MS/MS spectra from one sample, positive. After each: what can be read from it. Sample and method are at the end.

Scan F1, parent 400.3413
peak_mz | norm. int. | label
400.3408 | 9999 | C23H46NO4+ (precursor)
360.2914 | 1734 | 
359.2960 | 4890 | 
359.1305 | 2029 | 
341.2749 | 3271 | 
323.2720 | 5600 | 
283.2631 | 2002 | C18H35O2+
235.1642 | 1660 | 
229.1966 | 2527 | 
217.1959 | 3408 | C16H25+
213.1617 | 2827 | 
213.0443 | 2199 | 
203.1796 | 2788 | C15H23+
201.1647 | 2690 | C15H21+
189.1645 | 3818 | C14H21+
187.1486 | 4145 | C14H19+
181.1271 | 1721 | 
177.1627 | 1994 | 
177.1284 | 2137 | C12H17O+
175.1459 | 2583 | 
163.1508 | 4951 | 
161.1353 | 3388 | 
159.1153 | 2035 | 
149.1333 | 9643 | C11H17+
147.1187 | 3894 | 
145.1018 | 1694 | C11H13+
144.1026 | 3025 | C7H14NO2+
135.1160 | 6127 | C10H15+
133.9739 | 3039 | 
133.1015 | 4467 | C10H13+
123.1169 | 2922 | C9H15+
121.1005 | 7636 | C9H13+
119.0835 | 1865 | 
109.1011 | 4445 | C8H13+
107.0845 | 3430 | C8H11+
85.0292 | 7734 | C4H5O2+
Call: Best ion formula, uncertain: C23H46NO4+. A better scan would help confirm this. Eluted at 8.1 min.

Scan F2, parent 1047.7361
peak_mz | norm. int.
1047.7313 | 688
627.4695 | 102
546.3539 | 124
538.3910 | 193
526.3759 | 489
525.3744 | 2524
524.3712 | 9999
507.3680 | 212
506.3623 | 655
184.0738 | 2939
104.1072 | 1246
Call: The ion is C52H109N2O14P2+. Some main peaks are unassigned, so the spectrum may be mixed. Eluted at 8.5 min.

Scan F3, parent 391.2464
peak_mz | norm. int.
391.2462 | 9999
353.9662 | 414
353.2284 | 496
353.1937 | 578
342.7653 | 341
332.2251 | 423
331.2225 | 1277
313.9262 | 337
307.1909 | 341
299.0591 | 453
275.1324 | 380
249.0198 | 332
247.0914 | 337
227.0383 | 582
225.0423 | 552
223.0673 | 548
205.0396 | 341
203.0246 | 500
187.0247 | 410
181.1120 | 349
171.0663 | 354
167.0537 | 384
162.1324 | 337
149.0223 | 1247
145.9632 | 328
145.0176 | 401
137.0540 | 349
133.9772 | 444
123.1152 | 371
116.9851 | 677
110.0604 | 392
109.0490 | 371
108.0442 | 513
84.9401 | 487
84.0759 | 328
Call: Best ion formula, uncertain: C21H36NaO5+. Eluted at 8.4 min.

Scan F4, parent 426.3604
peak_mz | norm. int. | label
426.3566 | 9999 | C25H48NO4+ (precursor)
395.1766 | 495 | 
368.2779 | 629 | C21H38NO4+ loss of C4H10
367.2800 | 984 | 
367.2135 | 505 | 
351.1508 | 693 | 
325.3276 | 1688 | 
324.3277 | 7817 | C21H42NO+
324.2870 | 1166 | 
311.2162 | 699 | 
307.1930 | 570 | 
298.2242 | 511 | 
295.1614 | 527 | 
283.0912 | 570 | 
269.1787 | 1011 | 
267.1295 | 543 | 
265.2473 | 666 | 
247.2407 | 860 | C18H31+
241.1472 | 532 | 
220.0951 | 538 | 
211.0459 | 833 | 
191.9769 | 559 | 
185.9542 | 543 | 
157.0135 | 495 | 
151.1529 | 710 | 
150.9636 | 774 | 
147.0282 | 511 | 
144.1032 | 1377 | 
144.0833 | 511 | 
135.1145 | 661 | 
125.0955 | 693 | C8H13O+
121.1026 | 559 | 
115.0085 | 516 | 
107.0851 | 715 | C8H11+
85.0288 | 5810 | C4H5O2+
81.0707 | 511 | C6H9+
Call: Best ion formula, uncertain: C25H48NO4+. Eluted at 8.5 min.

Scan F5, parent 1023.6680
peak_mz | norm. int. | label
740.2087 | 101 | 
556.2975 | 131 | 
546.3453 | 161 | 
536.3219 | 102 | 
514.3442 | 325 | 
513.3409 | 1784 | 
512.3348 | 6176 | 
512.1952 | 106 | 
497.3408 | 175 | 
496.3369 | 690 | 
495.3307 | 3313 | 
494.3260 | 9999 | C31H44NO4+
386.2131 | 104 | 
344.1933 | 115 | 
342.2876 | 732 | 
341.2823 | 1994 | 
341.2359 | 228 | 
332.1757 | 101 | 
330.1762 | 113 | 
324.2798 | 275 | 
323.2720 | 560 | C24H35+
259.2077 | 139 | 
236.0928 | 153 | 
191.1477 | 147 | 
184.0762 | 207 | 
163.1473 | 171 | 
160.0861 | 124 | 
154.0516 | 147 | 
104.1071 | 402 | C5H14NO+
Call: Best ion formula, uncertain: C62H91N2O10+. Eluted at 8.2 min.

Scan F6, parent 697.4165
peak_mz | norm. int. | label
697.4139 | 9999 | C35H62NaO12+ (precursor)
640.4195 | 158 | 
639.4180 | 316 | 
389.2281 | 75 | C21H34NaO5+
387.1868 | 59 | C15H31O11+
385.1944 | 79 | 
371.1411 | 90 | 
369.2392 | 70 | C22H34NaO3+
366.1378 | 142 | 
365.1157 | 107 | 
362.2764 | 212 | 
361.2714 | 1351 | C21H38NaO3+
360.1757 | 81 | 
359.2524 | 156 | 
355.1830 | 59 | 
354.2890 | 61 | 
331.2207 | 69 | 
320.1897 | 71 | 
293.2513 | 95 | 
291.2481 | 73 | 
288.1300 | 72 | 
281.1361 | 60 | C13H22NaO5+
263.1303 | 61 | 
251.0748 | 60 | 
246.9161 | 66 | 
227.0279 | 75 | 
219.2148 | 101 | 
214.1309 | 91 | 
207.1325 | 62 | 
185.0681 | 64 | 
185.0271 | 89 | 
182.0201 | 59 | 
134.9915 | 59 | C3H3O6+
103.0413 | 67 | 
Call: Likely formula C35H62O12 ([M+Na]+, ion C35H62NaO12+). Another ion of the same compound would help confirm this. Eluted at 8.5 min.

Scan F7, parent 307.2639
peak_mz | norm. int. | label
271.2449 | 176 | 
201.1593 | 163 | 
191.1797 | 284 | 
191.1405 | 189 | 
187.1462 | 237 | 
179.1432 | 184 | 
177.1659 | 359 | 
175.1462 | 454 | 
163.1469 | 211 | 
161.1310 | 225 | 
159.1152 | 356 | 
151.1467 | 168 | 
151.1118 | 214 | 
150.1414 | 176 | 
150.1001 | 1421 | 
149.1326 | 451 | C11H17+
149.0960 | 9999 | C10H13O+
147.1163 | 292 | 
137.1281 | 243 | 
135.1191 | 330 | 
133.0986 | 331 | 
131.0884 | 180 | 
123.1178 | 816 | C9H15+
121.1024 | 1001 | 
119.0878 | 304 | 
110.1062 | 168 | 
109.1018 | 1479 | C8H13+
107.0836 | 540 | 
105.0708 | 384 | 
97.0967 | 160 | 
97.0667 | 235 | 
96.0848 | 166 | 
95.0859 | 846 | C7H11+
93.0681 | 436 | 
92.0592 | 266 | 
91.0470 | 245 | 
Call: A weak lead: FA 20:3, C20H34O2, [M+H]+. Eluted at 8.1 min.

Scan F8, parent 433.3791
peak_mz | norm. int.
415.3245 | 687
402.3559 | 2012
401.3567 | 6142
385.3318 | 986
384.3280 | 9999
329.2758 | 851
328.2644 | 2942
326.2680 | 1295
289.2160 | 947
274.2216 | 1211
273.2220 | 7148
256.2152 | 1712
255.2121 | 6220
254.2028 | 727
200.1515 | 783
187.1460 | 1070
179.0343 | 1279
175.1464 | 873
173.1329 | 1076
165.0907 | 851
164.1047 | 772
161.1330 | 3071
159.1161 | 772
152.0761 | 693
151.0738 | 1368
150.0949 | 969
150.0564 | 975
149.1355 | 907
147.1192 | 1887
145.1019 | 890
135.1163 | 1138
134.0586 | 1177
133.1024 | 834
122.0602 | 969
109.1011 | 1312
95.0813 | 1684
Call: Low-mass fragments fit 173.1329 C13H17+, 161.1330 C12H17+, 145.1019 C11H13+, 135.1163 C10H15+, 109.1011 C8H13+. Candidate ion formulas, none certain: C27H49N2O2+ 0.18. Eluted at 8.2 min.

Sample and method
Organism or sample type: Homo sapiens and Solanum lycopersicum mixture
Mass spectrometer: maXis
This injection: material: mixture of human serum (NIST SRM 1950), human fecal extracts and tomato seedling extract; serum percent: 75; extract: 70/30 methanol/water, SPE Oasis HLB
Dataset: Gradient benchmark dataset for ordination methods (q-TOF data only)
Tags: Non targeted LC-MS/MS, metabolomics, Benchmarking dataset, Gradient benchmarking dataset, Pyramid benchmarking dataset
